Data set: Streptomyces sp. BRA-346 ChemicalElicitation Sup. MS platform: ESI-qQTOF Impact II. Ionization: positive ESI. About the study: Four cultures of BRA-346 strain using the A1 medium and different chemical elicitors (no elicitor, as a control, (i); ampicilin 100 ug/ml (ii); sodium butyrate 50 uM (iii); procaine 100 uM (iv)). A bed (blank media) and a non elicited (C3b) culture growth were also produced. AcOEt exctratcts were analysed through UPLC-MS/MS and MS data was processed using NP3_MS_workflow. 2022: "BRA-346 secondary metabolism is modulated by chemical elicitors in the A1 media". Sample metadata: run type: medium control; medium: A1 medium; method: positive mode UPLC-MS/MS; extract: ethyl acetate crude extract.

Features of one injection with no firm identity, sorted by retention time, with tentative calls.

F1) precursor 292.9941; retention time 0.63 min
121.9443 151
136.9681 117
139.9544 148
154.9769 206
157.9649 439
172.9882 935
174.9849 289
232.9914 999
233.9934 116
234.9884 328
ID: Reads as inorganic or metal-containing ion. (p = 0.80)

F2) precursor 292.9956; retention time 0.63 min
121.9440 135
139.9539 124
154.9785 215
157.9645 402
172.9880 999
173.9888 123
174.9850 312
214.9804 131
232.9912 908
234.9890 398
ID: Reads as inorganic or metal-containing ion. (p = 0.80)

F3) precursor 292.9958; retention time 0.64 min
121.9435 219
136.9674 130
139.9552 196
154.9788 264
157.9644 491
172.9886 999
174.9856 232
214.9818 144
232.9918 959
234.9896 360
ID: Reads as inorganic or metal-containing ion. (p = 0.80)

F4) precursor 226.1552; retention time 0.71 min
70.0654 142 C4H8N+
84.0814 176 C5H10N+
97.0775 49
125.0714 181 C6H9N2O+
154.0758 42
155.0218 54
181.1328 35
183.0153 83
209.1283 999 C11H17N2O2+ (loss of NH3)
226.1545 164 precursor
ID: Tentative composition C11H20N3O2+. The call may need more than this one scan. (p = 0.70).
Chance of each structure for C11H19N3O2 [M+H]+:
- NCCCCC1NC(=O)C2CCCN2C1=O 0.14
- none of these 0.86

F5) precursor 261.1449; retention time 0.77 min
69.0701 38
84.0811 107 C5H10N+
86.0965 999 C5H12N+
87.1000 39
130.0657 399 C9H8N+
131.0677 47
132.1027 238
148.0626 66
158.0603 430 C10H8NO+
159.0682 198 C10H9NO+•
ID: Tentative composition C11H21N2O5+. This scan alone may not settle the call. (p = 0.74)

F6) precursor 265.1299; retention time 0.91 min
81.0451 562 C4H5N2+
122.0709 134 C6H8N3+
123.0779 48
136.0629 56
139.0988 224
167.0928 999 C7H11N4O+ (loss of C5H6O2)
237.1333 99 C11H17N4O2+ (loss of CO)
238.1334 41
265.1290 305 precursor
ID: Ion C12H17N4O3+, likely [M+H]+ of C12H16N4O3; structure open. (p = 0.73)

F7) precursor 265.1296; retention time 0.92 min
81.0450 332 C4H5N2+
99.0438 56 C5H7O2+
122.0727 151 C8H10O+•
136.0600 62
139.0979 173 C6H11N4+
167.0925 999 C7H11N4O+ (loss of C5H6O2)
168.0940 46
237.1340 58 C11H17N4O2+ (loss of CO)
265.1297 391 precursor
ID: Ion C12H17N4O3+, likely [M+H]+ of C12H16N4O3; structure open. (p = 0.74)

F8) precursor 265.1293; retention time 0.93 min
81.0451 363 C4H5N2+
99.0440 83 C5H7O2+
122.0720 82
123.0805 37
136.0615 49
139.0971 134 C6H11N4+
167.0925 999 C7H11N4O+ (loss of C5H6O2)
168.0956 61
237.1359 80
265.1285 376 precursor
ID: Ion C12H17N4O3+, likely [M+H]+ of C12H16N4O3; structure open. (p = 0.74)
